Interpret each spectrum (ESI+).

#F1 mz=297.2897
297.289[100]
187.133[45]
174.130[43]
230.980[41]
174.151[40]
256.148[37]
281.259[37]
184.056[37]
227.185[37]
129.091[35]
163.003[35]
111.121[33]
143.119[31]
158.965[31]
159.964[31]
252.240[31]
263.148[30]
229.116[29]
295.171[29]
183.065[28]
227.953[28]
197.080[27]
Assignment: By mass alone: 143.119 C7H15N2O+. tR 9.9 min.

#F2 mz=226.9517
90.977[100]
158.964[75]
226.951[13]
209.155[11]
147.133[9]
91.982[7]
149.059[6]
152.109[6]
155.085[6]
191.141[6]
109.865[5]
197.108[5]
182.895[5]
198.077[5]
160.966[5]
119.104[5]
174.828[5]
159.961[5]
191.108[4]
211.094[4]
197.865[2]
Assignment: Reads as inorganic or metal-containing ion. tR 8.8 min.

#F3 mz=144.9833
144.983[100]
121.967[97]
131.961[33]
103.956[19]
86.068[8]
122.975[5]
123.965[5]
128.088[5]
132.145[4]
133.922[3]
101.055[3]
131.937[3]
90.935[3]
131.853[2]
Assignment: Reads as inorganic or metal-containing ion. tR 7.1 min.

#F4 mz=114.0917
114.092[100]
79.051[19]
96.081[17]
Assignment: Best ion formula, uncertain: C6H12NO+. This scan alone may not settle the call. tR 7.5 min.

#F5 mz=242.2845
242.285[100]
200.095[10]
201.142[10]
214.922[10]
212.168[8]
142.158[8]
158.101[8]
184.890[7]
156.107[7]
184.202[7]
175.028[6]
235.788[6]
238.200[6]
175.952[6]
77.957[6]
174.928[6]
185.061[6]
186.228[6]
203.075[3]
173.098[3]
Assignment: Best ion formula, uncertain: C16H36N+. tR 7.7 min.

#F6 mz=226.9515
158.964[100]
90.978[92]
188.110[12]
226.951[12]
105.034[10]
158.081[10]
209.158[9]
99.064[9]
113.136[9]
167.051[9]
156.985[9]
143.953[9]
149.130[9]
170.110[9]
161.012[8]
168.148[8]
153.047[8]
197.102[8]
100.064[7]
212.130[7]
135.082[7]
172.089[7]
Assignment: Probably not a sample metabolite as such: salt cluster ion, C3HO4F3Na3+. This scan alone may not settle the call. tR 7.6 min.

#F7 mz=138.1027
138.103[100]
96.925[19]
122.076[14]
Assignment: Best ion formula, uncertain: C7H12N3+. This scan alone may not settle the call. tR 9.0 min.

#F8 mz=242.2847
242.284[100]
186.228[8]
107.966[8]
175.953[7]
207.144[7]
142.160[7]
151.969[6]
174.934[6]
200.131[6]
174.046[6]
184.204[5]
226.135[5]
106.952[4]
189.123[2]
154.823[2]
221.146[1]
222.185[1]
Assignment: Best ion formula, uncertain: C16H36N+. tR 7.1 min.

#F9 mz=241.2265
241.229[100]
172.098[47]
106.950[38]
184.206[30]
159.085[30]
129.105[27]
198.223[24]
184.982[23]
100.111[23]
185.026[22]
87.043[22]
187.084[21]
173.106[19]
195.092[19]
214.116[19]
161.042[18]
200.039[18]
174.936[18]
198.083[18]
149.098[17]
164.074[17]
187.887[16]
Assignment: By mass alone: 100.111 C6H14N+. tR 8.3 min.

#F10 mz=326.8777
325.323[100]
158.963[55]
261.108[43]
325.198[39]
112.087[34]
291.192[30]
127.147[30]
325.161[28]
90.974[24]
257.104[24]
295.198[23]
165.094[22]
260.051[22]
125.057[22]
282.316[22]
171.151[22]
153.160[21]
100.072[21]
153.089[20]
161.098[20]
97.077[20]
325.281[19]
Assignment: By mass alone: 97.077 C5H9N2+. tR 7.6 min.

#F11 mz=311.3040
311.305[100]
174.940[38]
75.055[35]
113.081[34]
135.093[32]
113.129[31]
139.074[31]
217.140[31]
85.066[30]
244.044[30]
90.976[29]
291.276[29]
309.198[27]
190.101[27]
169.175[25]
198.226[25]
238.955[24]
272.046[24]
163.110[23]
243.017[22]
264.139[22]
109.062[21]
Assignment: By mass alone: 85.066 C5H9O+, 75.055 C2H7N2O+. tR 8.9 min.

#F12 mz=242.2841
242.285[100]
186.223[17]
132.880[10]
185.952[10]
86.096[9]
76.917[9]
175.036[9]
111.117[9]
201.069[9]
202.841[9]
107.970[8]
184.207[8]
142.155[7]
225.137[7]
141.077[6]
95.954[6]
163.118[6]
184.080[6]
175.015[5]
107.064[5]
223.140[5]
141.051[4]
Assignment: Best ion formula, uncertain: C16H36N+. tR 8.9 min.

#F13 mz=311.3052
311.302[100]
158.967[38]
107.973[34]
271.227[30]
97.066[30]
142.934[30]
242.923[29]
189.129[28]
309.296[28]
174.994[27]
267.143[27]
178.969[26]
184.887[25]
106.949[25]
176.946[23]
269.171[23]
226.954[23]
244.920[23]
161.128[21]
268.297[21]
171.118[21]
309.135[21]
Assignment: Neutral losses: HNCO to 268.297. tR 9.6 min.

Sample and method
Species: Homo sapiens
Acquired on: maXis (Bruker Daltonics maXis series)
Study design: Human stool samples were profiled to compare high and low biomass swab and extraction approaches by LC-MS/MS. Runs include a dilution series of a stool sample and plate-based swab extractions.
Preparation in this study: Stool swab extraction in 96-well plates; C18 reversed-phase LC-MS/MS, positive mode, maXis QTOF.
Sample metadata: material: human stool
Project: High/Low Biomass Swab/Extraction Study - C18-LC-MS/MS - Positive polarity
Keywords: HighBiomass, LowBiomass
Accession: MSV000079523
